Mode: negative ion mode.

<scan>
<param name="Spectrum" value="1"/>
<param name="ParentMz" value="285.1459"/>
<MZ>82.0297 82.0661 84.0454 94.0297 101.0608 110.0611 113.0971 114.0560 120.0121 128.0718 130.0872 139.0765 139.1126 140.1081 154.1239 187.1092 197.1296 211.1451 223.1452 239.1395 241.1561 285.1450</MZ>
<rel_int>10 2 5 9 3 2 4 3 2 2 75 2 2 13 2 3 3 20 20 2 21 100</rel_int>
<ann>"C4H4NO-" "" "C4H6NO-" "C5H4NO- loss of C8H17NO4" "" "" "C7H13O- loss of C6H8N2O4" "" "" "" "C6H12NO2- loss of C7H9NO3" "" "" "C8H14NO- loss of C5H7NO4" "" "C8H15N2O3- loss of C5H6O2" "C10H17N2O2- loss of C3H4O3" "C11H19N2O2- loss of C2H2O3" "C12H19N2O2- loss of CH2O3" "" "C12H21N2O3- loss of CO2" "precursor"</ann>
</scan>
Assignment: Likely formula C13H22N2O5 ([M-H]-, ion C13H21N2O5-). Class: Carboxylic acids and derivatives. Confidence 0.86. The spectrum may be mixed. It comes off at 364 s. CE 30.

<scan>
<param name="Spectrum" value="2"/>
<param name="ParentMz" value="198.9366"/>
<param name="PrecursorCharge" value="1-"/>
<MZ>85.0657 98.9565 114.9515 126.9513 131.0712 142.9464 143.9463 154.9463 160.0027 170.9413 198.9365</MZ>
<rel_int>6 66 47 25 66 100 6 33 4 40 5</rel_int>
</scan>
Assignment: Likely inorganic or metal-containing ion. Confidence 0.80. It comes off at 366 s. CE 30.

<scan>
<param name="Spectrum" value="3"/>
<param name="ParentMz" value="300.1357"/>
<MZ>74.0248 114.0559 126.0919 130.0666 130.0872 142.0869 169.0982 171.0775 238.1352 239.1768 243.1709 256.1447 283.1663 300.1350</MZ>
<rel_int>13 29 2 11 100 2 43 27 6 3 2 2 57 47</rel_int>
<ann>"C2H4NO2-" "C5H8NO2- loss of C11H10N2O" "" "C9H8N- loss of C7H10N2O3" "C6H12NO2- loss of C10H6N2O" "" "C8H13N2O2- loss of C8H5NO" "C7H11N2O3- loss of C9H7N" "C15H16N3- loss of CH2O3" "" "" "" "" "precursor"</ann>
</scan>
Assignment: [M-H]- of C16H19N3O3; probably trp-pro, NC(Cc1c[nH]c2ccccc12)C(=O)N1CCCC1C(=O)O or a near isomer. Class: Carboxylic acids and derivatives. Confidence 0.78. It comes off at 368 s. CE 30.
Candidates for C16H19N3O3 [M-H]-, with the chance of each: trp-pro, NC(Cc1c[nH]c2ccccc12)C(=O)N1CCCC1C(=O)O 0.78; not listed 0.22

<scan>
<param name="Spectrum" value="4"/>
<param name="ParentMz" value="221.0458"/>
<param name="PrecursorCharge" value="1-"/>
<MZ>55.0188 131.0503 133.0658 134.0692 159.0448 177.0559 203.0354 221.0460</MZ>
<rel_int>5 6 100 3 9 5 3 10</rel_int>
<ann>"C3H3O- loss of C8H6O4" "C9H7O- loss of C2H2O4" "C9H9O- loss of C2O4" "" "C10H7O2- loss of CH2O3" "C10H9O3- loss of CO2" "" "precursor"</ann>
</scan>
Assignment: [M-H]- of C11H10O5, probably 2-Succinylbenzoate, O=C(O)CCC(=O)c1ccccc1C(=O)O. Class: Organooxygen compounds. Confidence 0.74. It comes off at 372 s. CE 30.
Candidates for C11H10O5 [M-H]-, with the chance of each: 2-Succinylbenzoate, O=C(O)CCC(=O)c1ccccc1C(=O)O 0.74; not listed 0.26

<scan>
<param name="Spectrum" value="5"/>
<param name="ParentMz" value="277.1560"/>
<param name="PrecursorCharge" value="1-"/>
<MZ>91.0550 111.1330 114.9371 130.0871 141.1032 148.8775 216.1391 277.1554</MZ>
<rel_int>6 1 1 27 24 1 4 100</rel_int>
<ann>"C7H7- loss of C8H14N2O3" "" "" "C6H12NO2- loss of C9H9NO" "C7H13N2O- loss of C8H8O2" "" "C14H18NO- loss of CH3NO2" "precursor"</ann>
</scan>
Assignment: Tentatively H-Phe-Leu-OH, CC(C)CC(NC(=O)C(N)Cc1ccccc1)C(=O)O or a related isomer (C15H22N2O3, [M-H]-). Class: Carboxylic acids and derivatives. Confidence 0.68. It comes off at 372 s. CE 30.
Candidates for C15H22N2O3 [M-H]-, with the chance of each: H-Phe-Leu-OH, CC(C)CC(NC(=O)C(N)Cc1ccccc1)C(=O)O 0.09; Phenylalanylisoleucine, CCC(C)C(NC(=O)C(N)Cc1ccccc1)C(=O)O 0.09; not listed 0.82

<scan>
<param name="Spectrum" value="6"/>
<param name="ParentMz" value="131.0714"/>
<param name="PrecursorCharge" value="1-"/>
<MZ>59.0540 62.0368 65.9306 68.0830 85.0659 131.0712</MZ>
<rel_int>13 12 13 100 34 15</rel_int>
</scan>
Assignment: Composition C6H11O3-; not identified further. Some main peaks are unassigned, so the spectrum may be mixed. It comes off at 373 s. CE 30.

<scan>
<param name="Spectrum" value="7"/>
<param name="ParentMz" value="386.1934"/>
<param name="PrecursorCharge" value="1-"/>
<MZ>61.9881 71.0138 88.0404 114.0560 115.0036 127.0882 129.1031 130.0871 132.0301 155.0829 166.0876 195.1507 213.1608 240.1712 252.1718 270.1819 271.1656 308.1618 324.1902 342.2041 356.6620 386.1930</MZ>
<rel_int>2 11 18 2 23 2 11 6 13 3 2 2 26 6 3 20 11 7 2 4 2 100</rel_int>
<ann>"" "C3H3O2-" "C3H6NO2-" "C5H8NO2-" "C4H3O4-" "C6H11N2O-" "C6H13N2O-" "C6H12NO2-" "C4H6NO4-" "C7H11N2O2-" "C9H12NO2-" "C11H19N2O- loss of C6H9NO6" "C11H21N2O2- loss of C6H7NO5" "C12H22N3O2- loss of C5H6O5" "C13H22N3O2- loss of C4H6O5" "C13H24N3O3- loss of C4H4O4" "C13H23N2O4- loss of C4H5NO3" "C15H22N3O4- loss of C2H6O3" "" "C16H28N3O5- loss of CO2" "" "precursor"</ann>
</scan>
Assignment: Tentative composition C17H28N3O7-. Confidence 0.85. It comes off at 374 s. CE 30.

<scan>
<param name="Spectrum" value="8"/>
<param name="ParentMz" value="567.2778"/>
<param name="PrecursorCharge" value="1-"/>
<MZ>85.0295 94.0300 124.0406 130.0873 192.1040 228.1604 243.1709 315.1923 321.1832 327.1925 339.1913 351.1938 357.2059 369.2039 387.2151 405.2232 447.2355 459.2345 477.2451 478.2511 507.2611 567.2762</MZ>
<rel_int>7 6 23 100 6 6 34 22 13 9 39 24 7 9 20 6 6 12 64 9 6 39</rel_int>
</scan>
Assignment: Losses from the precursor: C6H12O6 to 387.2151, C12H20O10 to 243.1709. No formula scored well. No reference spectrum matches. It comes off at 378 s. CE 30.

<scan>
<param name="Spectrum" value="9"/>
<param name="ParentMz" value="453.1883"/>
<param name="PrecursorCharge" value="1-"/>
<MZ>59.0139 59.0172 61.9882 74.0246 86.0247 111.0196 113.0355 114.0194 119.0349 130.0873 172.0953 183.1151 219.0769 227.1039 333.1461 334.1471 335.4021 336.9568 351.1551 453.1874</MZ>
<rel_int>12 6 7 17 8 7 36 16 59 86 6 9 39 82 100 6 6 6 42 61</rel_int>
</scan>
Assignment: Candidate ion formulas, none certain: C21H29N2O9- (83% of fragment height). If right, neutral C21H30N2O9, [M-H]-. If C21H29N2O9-: main product ions: 351.1551 C17H23N2O6-, 333.1461 C17H21N2O5-, 227.1039 C10H15N2O4-, 219.0769 C11H11N2O3-, 130.0873 C6H12NO2-, 119.0349 C4H7O4-, 114.0194 C4H4NO3-, 113.0355 C4H5N2O2-, 111.0196 C4H3N2O2-, 86.0247 C3H4NO2-, 74.0246 C2H4NO2-, 59.0139 C2H3O2-. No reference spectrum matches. It comes off at 381 s. CE 30.

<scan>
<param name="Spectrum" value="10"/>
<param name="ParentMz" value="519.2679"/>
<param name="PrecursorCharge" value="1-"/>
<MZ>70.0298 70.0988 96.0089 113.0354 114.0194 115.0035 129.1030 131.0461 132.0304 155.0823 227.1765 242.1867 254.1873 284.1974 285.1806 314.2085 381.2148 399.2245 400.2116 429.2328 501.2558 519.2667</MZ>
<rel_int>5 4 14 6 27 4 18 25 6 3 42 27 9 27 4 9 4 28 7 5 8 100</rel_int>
<ann>"C3H4NO-" "" "C4H2NO2-" "C4H5N2O2-" "C4H4NO3-" "C4H3O4-" "C6H13N2O-" "C4H7N2O3-" "C4H6NO4-" "C7H11N2O2-" "C12H23N2O2-" "C12H24N3O2-" "C13H24N3O2-" "C14H26N3O3-" "" "C15H28N3O4-" "C18H29N4O5- loss of C4H10O5" "" "C21H28N4O4-•" "" "C22H37N4O9- loss of H2O" "precursor"</ann>
</scan>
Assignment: Tentative composition C22H39N4O10-. Confidence 0.75. It comes off at 382 s. CE 30.

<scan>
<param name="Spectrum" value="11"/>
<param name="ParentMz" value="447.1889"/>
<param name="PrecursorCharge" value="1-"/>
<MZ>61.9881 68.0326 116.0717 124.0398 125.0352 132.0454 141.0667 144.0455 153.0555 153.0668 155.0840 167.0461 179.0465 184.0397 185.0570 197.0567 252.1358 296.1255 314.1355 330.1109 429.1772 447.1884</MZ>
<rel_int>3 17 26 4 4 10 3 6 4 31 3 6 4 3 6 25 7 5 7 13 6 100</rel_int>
<ann>"" "" "C5H10NO2-" "C6H6NO2-" "C5H5N2O2-" "C8H6NO-" "C6H9N2O2-" "C9H6NO-" "C8H9O3-" "C7H9N2O2-" "" "C7H7N2O3-" "C8H7N2O3-" "C11H6NO2-" "C7H9N2O4-" "C8H9N2O4-" "C12H18N3O3- loss of C9H9NO4" "C13H18N3O5- loss of C8H9NO2" "C13H20N3O6- loss of C8H7NO" "" "C21H25N4O6- loss of H2O" "precursor"</ann>
</scan>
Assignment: Tentative composition C21H27N4O7-. Confidence 0.83. It comes off at 388 s. CE 30.

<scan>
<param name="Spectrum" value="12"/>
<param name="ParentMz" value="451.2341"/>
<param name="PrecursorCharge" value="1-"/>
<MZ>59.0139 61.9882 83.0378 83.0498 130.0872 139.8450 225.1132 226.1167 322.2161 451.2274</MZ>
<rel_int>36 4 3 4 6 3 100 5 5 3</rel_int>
<ann>"C2H3O2-" "" "" "" "" "" "C12H17O4-" "" "" ""</ann>
</scan>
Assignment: Tentative composition C24H35O8-. Confidence 0.85. It comes off at 392 s. CE 30.

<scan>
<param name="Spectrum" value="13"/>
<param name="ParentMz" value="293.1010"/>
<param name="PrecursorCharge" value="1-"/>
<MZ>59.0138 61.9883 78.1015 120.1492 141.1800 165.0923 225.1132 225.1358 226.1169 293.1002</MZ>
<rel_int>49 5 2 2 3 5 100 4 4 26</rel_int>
<ann>"C2H3O2-" "" "" "" "" "C10H13O2- loss of C3H5NaO4" "C12H17O4- loss of CHNaO2" "" "" "precursor"</ann>
</scan>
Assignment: Likely formula C12H18O4 ([M-H+HCOONa]-, ion C13H18NaO6-). This ion alone may not settle the call. Confidence 0.87. It comes off at 392 s. CE 30.

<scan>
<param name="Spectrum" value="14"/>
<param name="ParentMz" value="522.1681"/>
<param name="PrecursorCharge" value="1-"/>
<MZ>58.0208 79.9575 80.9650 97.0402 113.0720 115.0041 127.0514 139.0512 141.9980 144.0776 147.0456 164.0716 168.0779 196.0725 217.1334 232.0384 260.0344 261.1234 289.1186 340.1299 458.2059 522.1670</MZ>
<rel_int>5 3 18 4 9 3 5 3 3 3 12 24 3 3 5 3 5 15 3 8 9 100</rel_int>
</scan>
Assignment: No formula scored well. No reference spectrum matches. It comes off at 400 s. CE 30.

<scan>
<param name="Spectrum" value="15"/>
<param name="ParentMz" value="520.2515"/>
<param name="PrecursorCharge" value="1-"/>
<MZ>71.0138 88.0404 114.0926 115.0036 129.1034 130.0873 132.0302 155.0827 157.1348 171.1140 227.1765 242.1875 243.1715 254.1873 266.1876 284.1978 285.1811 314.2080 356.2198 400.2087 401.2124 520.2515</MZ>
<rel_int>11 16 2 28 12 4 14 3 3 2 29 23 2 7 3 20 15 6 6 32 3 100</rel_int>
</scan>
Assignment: Candidate ion formulas, none certain: C22H38N3O11- (100% of fragment height). If right, neutral C22H39N3O11, [M-H]-. If C22H38N3O11-: fragment formulas: 400.2087 C18H30N3O7-, 356.2198 C17H30N3O5-, 314.2080 C15H28N3O4-, 285.1811 C14H25N2O4-, 284.1978 C14H26N3O3-, 266.1876 C14H24N3O2-, 254.1873 C13H24N3O2-, 243.1715 C12H23N2O3-, 242.1875 C12H24N3O2-, 227.1765 C12H23N2O2-, 171.1140 C8H15N2O2-, 157.1348 C8H17N2O-, 155.0827 C7H11N2O2-, 132.0302 C4H6NO4-, 130.0873 C6H12NO2-, 129.1034 C6H13N2O-, 115.0036 C4H3O4-, 114.0926 C6H12NO-, 88.0404 C3H6NO2-, 71.0138 C3H3O2-. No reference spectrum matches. It comes off at 405 s. CE 30.

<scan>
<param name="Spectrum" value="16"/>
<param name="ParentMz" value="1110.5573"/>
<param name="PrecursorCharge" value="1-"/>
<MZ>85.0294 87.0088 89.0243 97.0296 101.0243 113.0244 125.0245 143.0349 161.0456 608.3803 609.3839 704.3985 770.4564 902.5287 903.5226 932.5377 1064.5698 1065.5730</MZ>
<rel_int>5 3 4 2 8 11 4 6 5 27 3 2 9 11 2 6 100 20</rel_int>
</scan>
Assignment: No formula scored well. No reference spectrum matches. It comes off at 405 s. CE 30.

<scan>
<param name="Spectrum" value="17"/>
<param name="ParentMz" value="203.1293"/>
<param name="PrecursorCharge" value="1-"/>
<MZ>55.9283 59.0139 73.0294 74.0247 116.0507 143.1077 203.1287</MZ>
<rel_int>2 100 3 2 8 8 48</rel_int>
<ann>"" "C2H3O2- loss of C8H16O2" "" "" "" "C8H15O2- loss of C2H4O2" "precursor"</ann>
</scan>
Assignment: Likely formula C10H20O4 ([M-H]-, ion C10H19O4-). Confidence 0.83. It comes off at 407 s. CE 30.

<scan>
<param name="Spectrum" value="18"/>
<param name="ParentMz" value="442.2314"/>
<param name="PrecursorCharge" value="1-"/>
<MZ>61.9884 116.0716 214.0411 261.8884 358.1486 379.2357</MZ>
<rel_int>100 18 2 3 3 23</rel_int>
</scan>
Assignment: No formula scored well. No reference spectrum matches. It comes off at 409 s. CE 30.

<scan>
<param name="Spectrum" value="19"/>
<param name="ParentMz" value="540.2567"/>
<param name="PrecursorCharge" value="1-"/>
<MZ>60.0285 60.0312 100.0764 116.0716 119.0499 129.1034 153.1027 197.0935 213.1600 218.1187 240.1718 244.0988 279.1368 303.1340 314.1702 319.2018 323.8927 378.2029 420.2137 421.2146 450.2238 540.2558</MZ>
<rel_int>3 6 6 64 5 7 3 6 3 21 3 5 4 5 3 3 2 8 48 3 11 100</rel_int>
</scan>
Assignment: Losses from the precursor: C6H10O5 to 378.2029. Candidate ion formulas, none certain: C25H38N3O10- (82% of fragment height). If right, neutral C25H39N3O10, [M-H]-. If C25H38N3O10-: fragments: 450.2238 C22H32N3O7-, 420.2137 C21H30N3O6-, 378.2029 C19H28N3O5-, 319.2018 C18H27N2O3-, 303.1340 C16H19N2O4-, 244.0988 C14H14NO3-, 240.1718 C12H22N3O2-, 218.1187 C13H16NO2-, 213.1600 C11H21N2O2-, 197.0935 C9H13N2O3-, 153.1027 C8H13N2O-, 129.1034 C6H13N2O-, 119.0499 C8H7O-, 116.0716 C5H10NO2-, 100.0764 C5H10NO-. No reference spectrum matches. It comes off at 410 s. CE 30.

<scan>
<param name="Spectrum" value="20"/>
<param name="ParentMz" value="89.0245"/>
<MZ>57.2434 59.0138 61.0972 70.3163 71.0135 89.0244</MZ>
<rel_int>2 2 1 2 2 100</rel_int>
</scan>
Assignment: Tentatively Glyceraldehyde, O=CC(O)CO or a related isomer (C3H6O3, [M-H]-). It comes off at 412 s. CE 30.

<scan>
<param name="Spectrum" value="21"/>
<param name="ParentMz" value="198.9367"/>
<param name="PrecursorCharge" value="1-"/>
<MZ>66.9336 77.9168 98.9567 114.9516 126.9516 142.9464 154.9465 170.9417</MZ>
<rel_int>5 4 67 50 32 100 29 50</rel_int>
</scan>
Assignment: Likely inorganic or metal-containing ion. Confidence 0.80. It comes off at 413 s. CE 30.

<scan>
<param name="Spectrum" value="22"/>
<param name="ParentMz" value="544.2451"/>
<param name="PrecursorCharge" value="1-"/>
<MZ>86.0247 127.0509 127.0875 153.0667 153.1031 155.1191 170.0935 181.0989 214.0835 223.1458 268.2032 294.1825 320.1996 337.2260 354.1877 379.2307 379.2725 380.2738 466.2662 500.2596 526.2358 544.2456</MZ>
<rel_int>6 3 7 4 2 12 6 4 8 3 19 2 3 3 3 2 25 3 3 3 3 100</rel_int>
<ann>"C3H4NO2-" "C5H7N2O2-" "C6H11N2O-" "C7H9N2O2-" "C8H13N2O-" "C8H15N2O-" "C7H12N3O2-" "C9H13N2O2-" "C8H12N3O4-" "C12H19N2O2-" "C14H26N3O2-" "C15H24N3O3-" "" "" "C13H28N3O8- loss of C10H10N2S" "" "" "" "C22H36N5O6- loss of CH2O2S" "" "C23H36N5O7S- loss of H2O" "precursor"</ann>
</scan>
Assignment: Likely formula C23H39N5O8S ([M-H]-, ion C23H38N5O8S-). Confidence 0.83. It comes off at 413 s. CE 30.

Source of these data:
Acquired on: Thermo Scientific Q Exactive Plus
